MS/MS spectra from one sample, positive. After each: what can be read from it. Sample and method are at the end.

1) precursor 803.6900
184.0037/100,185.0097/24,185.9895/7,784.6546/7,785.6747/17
Tentative composition C46H94N2O6P+. The selected precursor is its M+2 isotope peak. tR 1430 s.

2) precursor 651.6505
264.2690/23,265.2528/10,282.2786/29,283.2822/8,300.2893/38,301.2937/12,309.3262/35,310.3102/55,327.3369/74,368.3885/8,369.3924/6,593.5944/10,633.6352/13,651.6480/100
Reads as inorganic or metal-containing ion. This scan alone may not settle the call. tR 1435 s.

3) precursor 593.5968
309.3265/22 C20H41N2+,310.3105/100 C20H40NO+,327.3371/31 C20H43N2O+
Likely CCCCCCCCCCCCCCCCCC(=O)NCCNC(=O)CCCCCCCCCCCCCCCCC or a close isomer (C38H76N2O2, [M+H]+). Likely class: Fatty Acyls. tR 1437 s.
Candidates for C38H76N2O2 [M+H]+, with the chance of each: CCCCCCCCCCCCCCCCCC(=O)NCCNC(=O)CCCCCCCCCCCCCCCCC 0.75 | not listed 0.25

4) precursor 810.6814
184.0449/1,264.3015/5,337.2988/1,384.4082/2,474.4205/10,618.6645/5,630.6689/100,632.6973/14,648.6643/31 C43H86NO2+ (loss of C5H6O6),669.6675/5,750.6366/6,751.6171/7,792.6895/2
Tentatively the lipid HexCer 42:2;O2 (C48H91NO8, [M+H]+). This scan alone may not settle the call. tR 1454 s.

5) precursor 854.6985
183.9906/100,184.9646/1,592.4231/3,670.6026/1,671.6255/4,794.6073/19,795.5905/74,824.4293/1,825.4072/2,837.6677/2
Tentative composition C50H97NO7P+. This scan alone may not settle the call. tR 1455 s.

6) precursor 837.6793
146.9819/10 C2H5NaO4P+,614.6244/3,632.6340/2,654.6166/100,778.6089/44 C44H86NNaO6P+ (loss of C3H9N),837.6828/4 C47H95N2NaO6P+ (precursor)
Likely the lipid SM 42:1;O2 (C47H95N2O6P, [M+Na]+). tR 1459 s.

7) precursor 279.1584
95.0849/2,149.0233/100 C8H5O3+ (loss of C8H18O),228.2356/2,262.1788/4
C16H23O4+; most likely C16H22O4 as [M+H]+. No structure assigned. tR 1463 s.
Candidates for C16H22O4 [M+H]+, with the chance of each: Dibutyl phthalate, CCCCOC(=O)c1ccccc1C(=O)OCCCC 0.30 | Octyl hydrogen phthalate, CCCCCCCCOC(=O)c1ccccc1C(=O)O 0.07 | Diisobutyl phthalate, CC(C)COC(=O)c1ccccc1C(=O)OCC(C)C 0.05 | not listed 0.58

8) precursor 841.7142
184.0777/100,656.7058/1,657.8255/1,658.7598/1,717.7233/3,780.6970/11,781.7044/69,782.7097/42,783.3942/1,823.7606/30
Tentative composition C49H98N2O6P+. tR 1463 s.

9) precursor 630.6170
252.2687/13 C17H34N+,264.2686/100 C18H34N+,282.2790/19 C18H36NO+,612.6083/2,630.6178/1 C42H80NO2+ (precursor)
Tentatively the lipid Cer 42:2;O2 (C42H81NO3, [M+H-H2O]+). tR 1465 s.

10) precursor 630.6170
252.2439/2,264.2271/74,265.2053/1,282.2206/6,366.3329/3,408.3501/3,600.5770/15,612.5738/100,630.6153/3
Tentative composition C42H80NO2+. This scan alone may not settle the call. Much of the strong signal is not assigned to this ion. tR 1465 s.

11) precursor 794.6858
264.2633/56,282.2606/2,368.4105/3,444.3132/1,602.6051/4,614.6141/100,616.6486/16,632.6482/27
Tentative composition C48H92NO7+. tR 1465 s.

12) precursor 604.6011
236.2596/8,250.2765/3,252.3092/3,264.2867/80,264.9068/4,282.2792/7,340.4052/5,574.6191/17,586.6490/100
Tentative composition C40H78NO2+. This scan alone may not settle the call. Much of the strong signal is not assigned to this ion. tR 1469 s.

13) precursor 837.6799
146.9818/12 C2H5NaO4P+,614.6245/3,632.6328/2,654.6161/100,778.6082/35 C44H86NNaO6P+ (loss of C3H9N),837.6846/7 C47H95N2NaO6P+ (precursor)
Likely the lipid SM 42:1;O2 (C47H95N2O6P, [M+Na]+). tR 1469 s.

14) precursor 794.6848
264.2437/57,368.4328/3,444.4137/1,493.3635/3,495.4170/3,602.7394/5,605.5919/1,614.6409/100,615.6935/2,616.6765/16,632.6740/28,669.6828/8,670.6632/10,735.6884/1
Ion formula C48H92NO7+; adduct and structure open. This scan alone may not settle the call. tR 1475 s.

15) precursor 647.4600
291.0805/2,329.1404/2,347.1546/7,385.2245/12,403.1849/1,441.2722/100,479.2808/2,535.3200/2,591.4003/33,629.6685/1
Tentative composition C42H64O3P+. This scan alone may not settle the call. tR 1481 s.

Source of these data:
Source: Homo sapiens
MS platform: LTQ Velos ETD
Study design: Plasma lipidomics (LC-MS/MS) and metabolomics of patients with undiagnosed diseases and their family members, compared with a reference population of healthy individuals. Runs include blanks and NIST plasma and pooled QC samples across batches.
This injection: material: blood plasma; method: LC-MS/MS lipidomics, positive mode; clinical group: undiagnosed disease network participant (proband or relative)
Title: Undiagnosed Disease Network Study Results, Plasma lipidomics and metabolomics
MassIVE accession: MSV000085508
